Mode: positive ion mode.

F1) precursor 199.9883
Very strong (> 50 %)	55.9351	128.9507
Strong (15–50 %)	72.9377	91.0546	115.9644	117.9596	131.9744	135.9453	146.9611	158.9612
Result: Likely inorganic or metal-containing ion. It comes off at 349 s.

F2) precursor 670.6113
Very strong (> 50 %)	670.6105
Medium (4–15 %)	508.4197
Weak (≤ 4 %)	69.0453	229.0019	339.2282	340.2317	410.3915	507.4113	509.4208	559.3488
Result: The ion is C42H81NNaO3+. Another ion of the same compound would help confirm this. It comes off at 335 s.

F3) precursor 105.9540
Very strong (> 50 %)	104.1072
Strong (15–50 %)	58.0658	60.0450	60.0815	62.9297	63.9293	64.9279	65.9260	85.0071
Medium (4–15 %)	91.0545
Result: Likely inorganic or metal-containing ion. This scan alone may not settle the call. It comes off at 347 s.

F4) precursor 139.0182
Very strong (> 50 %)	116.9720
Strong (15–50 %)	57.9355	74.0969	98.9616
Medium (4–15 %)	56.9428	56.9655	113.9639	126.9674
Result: Likely inorganic or metal-containing ion. It comes off at 353 s.

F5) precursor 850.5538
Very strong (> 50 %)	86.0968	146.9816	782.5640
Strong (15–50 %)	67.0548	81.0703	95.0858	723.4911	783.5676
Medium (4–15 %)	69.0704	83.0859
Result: Fragments with one fitting formula: 95.0858 C7H11+, 86.0968 C5H12N+, 81.0703 C6H9+. Formula: undetermined. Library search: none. It comes off at 333 s.

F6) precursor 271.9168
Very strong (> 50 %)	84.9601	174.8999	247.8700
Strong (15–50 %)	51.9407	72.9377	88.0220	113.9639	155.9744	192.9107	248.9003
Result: Likely inorganic or metal-containing ion. It comes off at 351 s.

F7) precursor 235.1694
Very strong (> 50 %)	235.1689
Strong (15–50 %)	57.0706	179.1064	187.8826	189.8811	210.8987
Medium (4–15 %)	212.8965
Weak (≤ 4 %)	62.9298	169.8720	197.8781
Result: Losses from the precursor: C4H8 to 179.1064. C15H23O2+; most likely C15H22O2 as [M+H]+. No structure assigned. It comes off at 338 s.

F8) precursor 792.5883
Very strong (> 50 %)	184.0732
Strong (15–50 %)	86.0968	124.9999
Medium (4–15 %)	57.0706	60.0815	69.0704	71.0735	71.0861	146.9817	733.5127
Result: Likely the lipid PC O-38:6 (C46H82NO7P, [M+H]+). It comes off at 339 s.

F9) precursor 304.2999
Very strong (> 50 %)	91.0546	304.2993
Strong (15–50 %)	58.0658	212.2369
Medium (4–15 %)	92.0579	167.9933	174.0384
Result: [M]+ of C21H38N; a weak lead is Benzododecinium, CCCCCCCCCCCC[N+](C)(C)Cc1ccccc1 or something close to it. Class: Benzene and substituted derivatives. It comes off at 331 s.
Ranked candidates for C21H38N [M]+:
- 0.69 Benzododecinium, CCCCCCCCCCCC[N+](C)(C)Cc1ccccc1
- 0.31 none of these

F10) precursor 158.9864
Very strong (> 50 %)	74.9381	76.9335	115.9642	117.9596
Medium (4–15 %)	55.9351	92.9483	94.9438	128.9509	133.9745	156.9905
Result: Likely inorganic or metal-containing ion. It comes off at 353 s.

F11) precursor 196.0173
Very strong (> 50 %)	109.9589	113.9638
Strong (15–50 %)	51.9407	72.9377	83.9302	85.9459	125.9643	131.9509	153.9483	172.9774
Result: Likely inorganic or metal-containing ion. It comes off at 355 s.

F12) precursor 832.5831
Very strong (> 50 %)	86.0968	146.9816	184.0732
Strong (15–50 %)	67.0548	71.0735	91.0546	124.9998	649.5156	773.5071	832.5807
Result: Ion formula probably C46H84NNaO8P+. Class: Glycerophospholipids. It comes off at 338 s.

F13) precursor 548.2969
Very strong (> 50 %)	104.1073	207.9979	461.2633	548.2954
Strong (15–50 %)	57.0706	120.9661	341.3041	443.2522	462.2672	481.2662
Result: The ion is C24H48NNaO9P+. Class: Glycerophospholipids. It comes off at 335 s.

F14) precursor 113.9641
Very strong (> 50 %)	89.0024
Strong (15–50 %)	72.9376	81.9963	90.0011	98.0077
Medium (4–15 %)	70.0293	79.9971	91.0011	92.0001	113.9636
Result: Formula: undetermined. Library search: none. It comes off at 353 s.

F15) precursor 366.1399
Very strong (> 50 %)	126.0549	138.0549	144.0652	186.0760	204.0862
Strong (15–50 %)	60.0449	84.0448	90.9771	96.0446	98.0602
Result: Losses from the precursor: C6H10O5 to 204.0862, C6H12O6 to 186.0760. [M+H-H2O]+ of C14H25NO11; probably Gal.beta.1-4GlcNAc, CC(=O)NC1C(O)OC(CO)C(OC2OC(CO)C(O)C(O)C2O)C1O or a near isomer. Class: Organooxygen compounds. It comes off at 355 s.
Ranked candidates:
- 0.17 Glycan Lacto-N-biose, CC(=O)NC1C(O)OC(CO)C(O)C1OC1OC(CO)C(O)C(O)C1O as [M+H-H2O]+
- 0.08 Gal.beta.1-4GlcNAc, CC(=O)NC1C(O)OC(CO)C(OC2OC(CO)C(O)C(O)C2O)C1O as [M+H-H2O]+
- 0.04 GlcNAcbeta1-3Galbeta, CC(=O)NC1C(OC2C(O)C(O)OC(CO)C2O)OC(CO)C(O)C1O as [M+H-H2O]+
- 0.04 CC(=O)NC1C2OCC(O2)C(OC2OC(CO)C(O)C(O)C2O)C1O as [M+H]+
- 0.67 none of these

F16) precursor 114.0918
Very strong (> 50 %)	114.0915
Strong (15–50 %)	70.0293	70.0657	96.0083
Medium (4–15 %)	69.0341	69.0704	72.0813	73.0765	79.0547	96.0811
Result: Losses from the precursor: H2O to 96.0811, H2O + NH3 to 79.0547, C2H2O to 72.0813, CH3NO to 69.0704. C6H12NO+; most likely C6H11NO as [M+H]+. No structure assigned. It comes off at 336 s.

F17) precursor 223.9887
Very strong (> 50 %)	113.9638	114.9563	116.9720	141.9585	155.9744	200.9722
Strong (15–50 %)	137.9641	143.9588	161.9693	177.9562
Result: Likely inorganic or metal-containing ion. It comes off at 348 s.

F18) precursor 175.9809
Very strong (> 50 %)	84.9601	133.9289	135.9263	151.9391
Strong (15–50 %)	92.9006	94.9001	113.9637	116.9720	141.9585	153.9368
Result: Likely inorganic or metal-containing ion. It comes off at 348 s.

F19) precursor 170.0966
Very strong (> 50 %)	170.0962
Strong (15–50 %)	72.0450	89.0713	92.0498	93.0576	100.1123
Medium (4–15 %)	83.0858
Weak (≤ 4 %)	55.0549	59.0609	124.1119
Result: Losses from the precursor: C6H6 to 92.0498. The ion is C12H12N+. It comes off at 330 s.

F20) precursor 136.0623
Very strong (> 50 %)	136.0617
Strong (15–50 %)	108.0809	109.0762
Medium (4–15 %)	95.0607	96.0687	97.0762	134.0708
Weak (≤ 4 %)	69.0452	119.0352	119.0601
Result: Losses from the precursor: NH3 to 119.0352. The ion is C5H6N5+. It comes off at 333 s.

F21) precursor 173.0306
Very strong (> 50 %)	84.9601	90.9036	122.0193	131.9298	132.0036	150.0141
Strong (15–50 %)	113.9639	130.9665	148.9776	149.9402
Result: Likely inorganic or metal-containing ion. It comes off at 355 s.

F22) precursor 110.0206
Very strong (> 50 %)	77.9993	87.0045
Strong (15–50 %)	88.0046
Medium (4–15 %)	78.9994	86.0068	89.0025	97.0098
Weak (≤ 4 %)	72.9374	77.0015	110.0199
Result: Reads as magnesium adduct ion (MgC2H4N3O+). This scan alone may not settle the call. It comes off at 356 s.

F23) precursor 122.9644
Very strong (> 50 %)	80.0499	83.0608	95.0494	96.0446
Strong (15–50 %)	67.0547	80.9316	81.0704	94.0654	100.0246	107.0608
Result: Formula: undetermined. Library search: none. It comes off at 349 s.

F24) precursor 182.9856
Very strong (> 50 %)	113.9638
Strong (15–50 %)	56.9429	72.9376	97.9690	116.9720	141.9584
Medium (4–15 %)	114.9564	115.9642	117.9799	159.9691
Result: Likely inorganic or metal-containing ion. It comes off at 350 s.

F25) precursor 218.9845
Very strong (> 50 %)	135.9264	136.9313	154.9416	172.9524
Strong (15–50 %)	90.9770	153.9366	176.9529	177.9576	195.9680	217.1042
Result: Likely inorganic or metal-containing ion. This scan alone may not settle the call. It comes off at 353 s.

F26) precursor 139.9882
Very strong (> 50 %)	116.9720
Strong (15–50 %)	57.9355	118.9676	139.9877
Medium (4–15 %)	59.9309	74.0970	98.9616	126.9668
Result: Likely inorganic or metal-containing ion. It comes off at 340 s.

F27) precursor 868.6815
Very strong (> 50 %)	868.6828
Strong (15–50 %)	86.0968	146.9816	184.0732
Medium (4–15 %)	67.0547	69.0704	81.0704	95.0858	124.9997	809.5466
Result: C50H95NO8P+; most likely C50H94NO8P as [M+H]+. No structure assigned. Class: Glycerophospholipids. This scan alone may not settle the call. It comes off at 330 s.

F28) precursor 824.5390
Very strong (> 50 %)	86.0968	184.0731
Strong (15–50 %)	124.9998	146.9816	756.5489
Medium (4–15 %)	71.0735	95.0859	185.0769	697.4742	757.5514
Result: Ion formula probably C43H80NNaO10P+. Another ion of the same compound would help confirm this. It comes off at 337 s.

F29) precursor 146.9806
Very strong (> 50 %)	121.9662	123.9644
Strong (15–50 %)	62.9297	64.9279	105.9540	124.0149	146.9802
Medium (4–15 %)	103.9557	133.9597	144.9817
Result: Likely inorganic or metal-containing ion. It comes off at 353 s.

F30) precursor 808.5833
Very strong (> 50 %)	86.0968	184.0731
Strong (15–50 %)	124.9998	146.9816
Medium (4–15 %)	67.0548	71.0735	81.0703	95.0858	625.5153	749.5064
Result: Ion formula probably C44H84NNaO8P+. Class: Glycerophospholipids. It comes off at 342 s.

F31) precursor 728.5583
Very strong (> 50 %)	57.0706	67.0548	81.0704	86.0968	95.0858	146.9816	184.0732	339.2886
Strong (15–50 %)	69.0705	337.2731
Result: Ion formula probably C41H79NO7P+. Class: Glycerophospholipids. This scan alone may not settle the call. It comes off at 330 s.

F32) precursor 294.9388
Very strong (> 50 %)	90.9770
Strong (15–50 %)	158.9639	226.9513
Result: Likely inorganic or metal-containing ion. It comes off at 331 s.

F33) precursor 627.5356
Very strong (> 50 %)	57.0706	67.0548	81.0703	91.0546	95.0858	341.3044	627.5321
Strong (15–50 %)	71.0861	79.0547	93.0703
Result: Ion formula probably C41H71O4+. It comes off at 339 s.

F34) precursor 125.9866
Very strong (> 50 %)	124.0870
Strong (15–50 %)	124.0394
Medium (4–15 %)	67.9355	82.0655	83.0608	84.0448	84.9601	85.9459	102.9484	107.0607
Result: Formula: undetermined. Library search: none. It comes off at 345 s.

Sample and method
MS platform: Q Exactive Plus
Method: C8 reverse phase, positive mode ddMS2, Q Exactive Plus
Run type: pooled QC
Data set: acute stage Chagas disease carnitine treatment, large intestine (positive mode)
